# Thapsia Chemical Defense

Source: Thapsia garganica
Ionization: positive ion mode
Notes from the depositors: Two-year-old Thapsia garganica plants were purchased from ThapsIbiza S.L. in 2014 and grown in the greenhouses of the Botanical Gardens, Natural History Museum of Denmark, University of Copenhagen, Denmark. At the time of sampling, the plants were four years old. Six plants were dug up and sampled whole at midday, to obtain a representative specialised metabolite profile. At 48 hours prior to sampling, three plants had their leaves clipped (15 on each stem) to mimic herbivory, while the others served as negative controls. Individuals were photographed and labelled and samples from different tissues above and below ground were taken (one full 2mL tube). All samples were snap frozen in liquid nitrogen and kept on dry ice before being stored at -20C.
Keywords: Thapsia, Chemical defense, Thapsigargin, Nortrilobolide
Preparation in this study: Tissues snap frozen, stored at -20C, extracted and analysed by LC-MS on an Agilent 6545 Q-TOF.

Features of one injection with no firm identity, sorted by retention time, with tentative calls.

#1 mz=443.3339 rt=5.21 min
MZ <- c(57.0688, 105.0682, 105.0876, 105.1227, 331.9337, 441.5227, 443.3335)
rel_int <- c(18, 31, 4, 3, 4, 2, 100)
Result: Ion formula probably C23H48NaO6+. Class: Organooxygen compounds. A better scan would help confirm this. Confidence 0.70.
Possible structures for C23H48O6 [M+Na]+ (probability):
  2-[2-[2-[2-(2-tridecoxyethoxy)ethoxy]ethoxy]ethoxy]ethanol, CCCCCCCCCCCCCOCCOCCOCCOCCOCCO, p=13%
  CC(C)CCCCCCCCCCOCCOCCOCCOCCOCCO, p=3%
  not listed, p=84%
Annotated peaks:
  57.0688 C4H9+
  443.3335 C23H48NaO6+ precursor

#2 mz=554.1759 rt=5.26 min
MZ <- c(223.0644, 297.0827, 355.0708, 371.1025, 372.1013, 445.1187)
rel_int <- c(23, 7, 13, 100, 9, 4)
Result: Likely siloxane background ion. Confidence 0.95.

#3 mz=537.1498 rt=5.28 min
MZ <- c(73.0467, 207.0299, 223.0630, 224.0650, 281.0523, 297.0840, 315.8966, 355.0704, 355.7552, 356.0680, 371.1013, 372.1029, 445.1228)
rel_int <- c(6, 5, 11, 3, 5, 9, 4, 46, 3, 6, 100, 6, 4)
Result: Likely siloxane background ion. Confidence 0.95.

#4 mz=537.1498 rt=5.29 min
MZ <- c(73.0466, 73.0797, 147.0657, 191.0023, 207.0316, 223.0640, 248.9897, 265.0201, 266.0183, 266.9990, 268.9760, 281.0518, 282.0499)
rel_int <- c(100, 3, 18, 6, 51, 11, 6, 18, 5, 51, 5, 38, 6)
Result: Likely siloxane background ion. Confidence 0.95.

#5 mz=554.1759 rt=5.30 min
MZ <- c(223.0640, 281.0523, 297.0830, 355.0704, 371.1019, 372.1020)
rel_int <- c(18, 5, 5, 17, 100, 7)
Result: Likely siloxane background ion. Confidence 0.95.

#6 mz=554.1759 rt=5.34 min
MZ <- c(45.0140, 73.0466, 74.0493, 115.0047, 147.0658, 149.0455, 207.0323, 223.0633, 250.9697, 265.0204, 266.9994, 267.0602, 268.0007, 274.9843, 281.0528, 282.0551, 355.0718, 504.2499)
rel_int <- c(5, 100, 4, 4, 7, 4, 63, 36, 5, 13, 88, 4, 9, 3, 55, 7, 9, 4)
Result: Likely siloxane background ion. Confidence 0.95.

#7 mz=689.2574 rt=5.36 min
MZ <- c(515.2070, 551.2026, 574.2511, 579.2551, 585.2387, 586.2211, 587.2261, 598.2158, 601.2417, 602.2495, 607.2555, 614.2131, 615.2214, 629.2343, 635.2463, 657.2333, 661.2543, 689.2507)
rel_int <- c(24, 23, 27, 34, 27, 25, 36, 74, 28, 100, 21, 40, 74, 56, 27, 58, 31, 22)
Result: C37H38N4NaO8+; most likely C37H38N4O8 as [M+Na]+. No structure assigned. This ion alone may not settle the call. Confidence 0.70.
Annotated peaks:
  585.2387 C35H34N2NaO5+
  614.2131 C36H33NNaO7+ loss of CH5N3O
  629.2343 C35H34N4NaO6+ loss of C2H4O2
  657.2333 C36H34N4NaO7+ loss of CH4O
  689.2507 C37H38N4NaO8+ precursor

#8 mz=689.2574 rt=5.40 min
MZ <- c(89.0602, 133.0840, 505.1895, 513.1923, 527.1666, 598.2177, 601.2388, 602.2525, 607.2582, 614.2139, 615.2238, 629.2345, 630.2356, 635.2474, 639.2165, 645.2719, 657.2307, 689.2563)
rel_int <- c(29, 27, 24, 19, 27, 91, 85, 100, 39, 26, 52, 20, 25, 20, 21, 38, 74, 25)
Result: C37H38N4NaO8+; most likely C37H38N4O8 as [M+Na]+. No structure assigned. This ion alone may not settle the call. Confidence 0.72.
Annotated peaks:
  614.2139 C36H33NNaO7+ loss of CH5N3O
  629.2345 C35H34N4NaO6+ loss of C2H4O2
  630.2356 C36H35N2NaO7+•
  657.2307 C36H34N4NaO7+ loss of CH4O
  689.2563 C37H38N4NaO8+ precursor

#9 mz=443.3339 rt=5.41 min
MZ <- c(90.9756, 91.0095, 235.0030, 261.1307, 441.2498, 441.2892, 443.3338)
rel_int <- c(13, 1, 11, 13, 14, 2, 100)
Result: Ion formula probably C23H48NaO6+. A better scan would help confirm this.

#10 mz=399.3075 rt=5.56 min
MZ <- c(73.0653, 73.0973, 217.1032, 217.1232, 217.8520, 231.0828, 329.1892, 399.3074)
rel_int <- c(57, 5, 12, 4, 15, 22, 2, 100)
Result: Ion formula probably C21H44NaO5+. A better scan would help confirm this. Confidence 0.69.
Possible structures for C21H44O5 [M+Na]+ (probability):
  2-[2-[2-(2-tridecoxyethoxy)ethoxy]ethoxy]ethanol, CCCCCCCCCCCCCOCCOCCOCCOCCO, p=28%
  not listed, p=72%
Annotated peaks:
  73.0653 C4H9O+
  217.1032 C8H18NaO5+
  399.3074 C21H44NaO5+ precursor

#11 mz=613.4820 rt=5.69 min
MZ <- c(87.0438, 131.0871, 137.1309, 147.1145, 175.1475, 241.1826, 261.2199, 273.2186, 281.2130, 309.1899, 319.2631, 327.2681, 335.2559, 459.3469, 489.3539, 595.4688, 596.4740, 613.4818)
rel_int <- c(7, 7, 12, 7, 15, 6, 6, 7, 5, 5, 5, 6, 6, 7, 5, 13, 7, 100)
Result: C39H65O5+; most likely C39H64O5 as [M+H]+. No structure assigned. Confidence 0.74.
Annotated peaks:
  87.0438 C4H7O2+
  175.1475 C13H19+
  261.2199 C18H29O+
  273.2186 C19H29O+
  319.2631 C21H35O2+
  327.2681 C23H35O+
  335.2559 C21H35O3+
  459.3469 C29H47O4+
  489.3539 C30H49O5+
  595.4688 C39H63O4+ loss of H2O
  596.4740 C39H64O4+•
  613.4818 C39H65O5+ precursor

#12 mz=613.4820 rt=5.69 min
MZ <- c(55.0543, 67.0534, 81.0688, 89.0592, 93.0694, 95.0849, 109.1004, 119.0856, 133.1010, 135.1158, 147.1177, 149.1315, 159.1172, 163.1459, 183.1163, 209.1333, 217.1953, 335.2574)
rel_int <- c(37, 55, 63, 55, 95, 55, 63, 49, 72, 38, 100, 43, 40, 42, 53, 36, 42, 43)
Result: Ion formula C39H65O5+; adduct and structure open. Class: Glycerolipids. Confidence 0.96.
Annotated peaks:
  55.0543 C4H7+
  67.0534 C5H7+
  81.0688 C6H9+
  93.0694 C7H9+
  95.0849 C7H11+
  109.1004 C8H13+
  119.0856 C9H11+
  133.1010 C10H13+
  135.1158 C10H15+
  149.1315 C11H17+
  159.1172 C12H15+
  183.1163 C14H15+
  209.1333 C16H17+
  217.1953 C16H25+
  335.2574 C21H35O3+

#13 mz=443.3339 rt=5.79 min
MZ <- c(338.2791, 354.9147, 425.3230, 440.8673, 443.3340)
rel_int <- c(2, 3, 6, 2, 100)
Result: Ion formula probably C23H48NaO6+. Confidence 0.52.
Annotated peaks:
  425.3230 C23H46NaO5+ loss of H2O
  443.3340 C23H48NaO6+ precursor

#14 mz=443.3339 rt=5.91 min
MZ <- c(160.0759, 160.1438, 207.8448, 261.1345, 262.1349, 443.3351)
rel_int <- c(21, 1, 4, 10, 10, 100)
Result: Ion formula probably C23H48NaO6+. A better scan would help confirm this.

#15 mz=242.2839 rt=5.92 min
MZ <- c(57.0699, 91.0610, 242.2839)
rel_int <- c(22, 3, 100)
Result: Ion formula C16H36N+; adduct and structure open. A better scan would help confirm this. Confidence 0.98.
Annotated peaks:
  57.0699 C4H9+
  242.2839 C16H36N+ precursor

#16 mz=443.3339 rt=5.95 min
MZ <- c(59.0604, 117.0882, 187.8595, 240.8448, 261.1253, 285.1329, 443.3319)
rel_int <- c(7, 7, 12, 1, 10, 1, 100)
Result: Ion formula probably C23H48NaO6+. A better scan would help confirm this.

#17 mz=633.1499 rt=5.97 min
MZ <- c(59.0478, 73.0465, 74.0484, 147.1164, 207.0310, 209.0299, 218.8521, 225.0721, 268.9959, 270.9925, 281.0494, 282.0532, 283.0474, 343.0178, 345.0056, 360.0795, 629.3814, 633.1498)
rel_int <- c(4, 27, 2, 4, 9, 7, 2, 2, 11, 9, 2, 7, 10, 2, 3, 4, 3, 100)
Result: Fragments with one fitting formula: 147.1164 C11H15+, 59.0478 C3H7O+. No confident formula. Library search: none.

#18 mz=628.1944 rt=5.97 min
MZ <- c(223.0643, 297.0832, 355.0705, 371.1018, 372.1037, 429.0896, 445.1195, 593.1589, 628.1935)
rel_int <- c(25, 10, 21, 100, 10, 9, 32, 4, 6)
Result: Likely siloxane background ion. Confidence 0.95.

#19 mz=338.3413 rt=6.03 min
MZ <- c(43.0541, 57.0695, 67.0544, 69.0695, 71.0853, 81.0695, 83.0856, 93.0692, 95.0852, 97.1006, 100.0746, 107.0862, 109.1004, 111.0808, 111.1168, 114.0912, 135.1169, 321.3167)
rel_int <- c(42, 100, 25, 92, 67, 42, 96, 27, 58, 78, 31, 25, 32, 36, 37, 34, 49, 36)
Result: C22H44NO+; most likely C22H43NO as [M+H]+. No structure assigned. Class: Fatty Acyls. Confidence 0.91.
Annotated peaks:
  43.0541 C3H7+
  57.0695 C4H9+
  67.0544 C5H7+
  69.0695 C5H9+
  71.0853 C5H11+
  81.0695 C6H9+
  83.0856 C6H11+
  93.0692 C7H9+
  95.0852 C7H11+
  97.1006 C7H13+
  100.0746 C5H10NO+
  107.0862 C8H11+
  109.1004 C8H13+
  111.0808 C7H11O+
  111.1168 C8H15+
  114.0912 C6H12NO+
  135.1169 C10H15+
  321.3167 C22H41O+ loss of NH3

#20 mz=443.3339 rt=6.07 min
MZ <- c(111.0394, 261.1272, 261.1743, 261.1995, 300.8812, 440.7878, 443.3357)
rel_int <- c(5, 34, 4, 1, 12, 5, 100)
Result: Ion formula probably C23H48NaO6+. A better scan would help confirm this.

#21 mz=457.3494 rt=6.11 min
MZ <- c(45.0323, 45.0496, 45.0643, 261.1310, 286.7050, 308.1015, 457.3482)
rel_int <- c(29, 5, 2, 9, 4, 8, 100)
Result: Tentatively CCCCCCCCCCCCCCOCCOCCOCCOCCOCCO or a related isomer (C24H50O6, [M+Na]+). A better scan would help confirm this. Confidence 0.63.
Possible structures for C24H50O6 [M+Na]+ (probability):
  CCCCCCCCCCCCCCOCCOCCOCCOCCOCCO, p=63%
  not listed, p=37%
Annotated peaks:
  45.0323 C2H5O+
  261.1310 C10H22NaO6+
  457.3482 C24H50NaO6+ precursor

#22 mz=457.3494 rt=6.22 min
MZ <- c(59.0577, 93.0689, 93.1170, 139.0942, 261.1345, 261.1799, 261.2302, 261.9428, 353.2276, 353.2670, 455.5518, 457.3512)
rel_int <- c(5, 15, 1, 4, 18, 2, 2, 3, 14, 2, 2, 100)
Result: Ion formula probably C24H50NaO6+. A better scan would help confirm this.

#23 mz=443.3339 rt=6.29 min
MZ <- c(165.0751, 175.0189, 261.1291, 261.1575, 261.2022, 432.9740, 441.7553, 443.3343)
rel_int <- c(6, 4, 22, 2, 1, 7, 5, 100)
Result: Ion formula probably C23H48NaO6+. A better scan would help confirm this. Confidence 0.86.
Possible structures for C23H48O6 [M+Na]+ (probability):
  2-[2-[2-[2-(2-tridecoxyethoxy)ethoxy]ethoxy]ethoxy]ethanol, CCCCCCCCCCCCCOCCOCCOCCOCCOCCO, p=21%
  CC(C)CCCCCCCCCCOCCOCCOCCOCCOCCO, p=4%
  CC(C)CC(C)CCCC(C)CCOCCOCCOCCOCCOCCO, p=3%
  not listed, p=72%
Annotated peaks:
  165.0751 C6H13O5+
  261.1291 C10H22NaO6+
  443.3343 C23H48NaO6+ precursor

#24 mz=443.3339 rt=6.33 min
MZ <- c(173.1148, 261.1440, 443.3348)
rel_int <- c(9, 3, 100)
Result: Ion formula probably C23H48NaO6+. A better scan would help confirm this.

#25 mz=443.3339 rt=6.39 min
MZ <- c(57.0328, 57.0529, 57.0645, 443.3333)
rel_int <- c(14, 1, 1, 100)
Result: Ion formula probably C23H48NaO6+. A better scan would help confirm this. Confidence 0.87.
Possible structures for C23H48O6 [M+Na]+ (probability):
  2-[2-[2-[2-(2-tridecoxyethoxy)ethoxy]ethoxy]ethoxy]ethanol, CCCCCCCCCCCCCOCCOCCOCCOCCOCCO, p=12%
  CC(C)CCCCCCCCCCOCCOCCOCCOCCOCCO, p=6%
  CC(C)CC(C)CCCC(C)CCOCCOCCOCCOCCOCCO, p=4%
  CC(C)CC(C)CC(C)CC(C)COCCOCCOCCOCCOCCO, p=3%
  CCC(CCCCCCOCCOCCOCCOCCOCCO)CC(C)C, p=3%
  not listed, p=72%
Annotated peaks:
  57.0328 C3H5O+
  443.3333 C23H48NaO6+ precursor
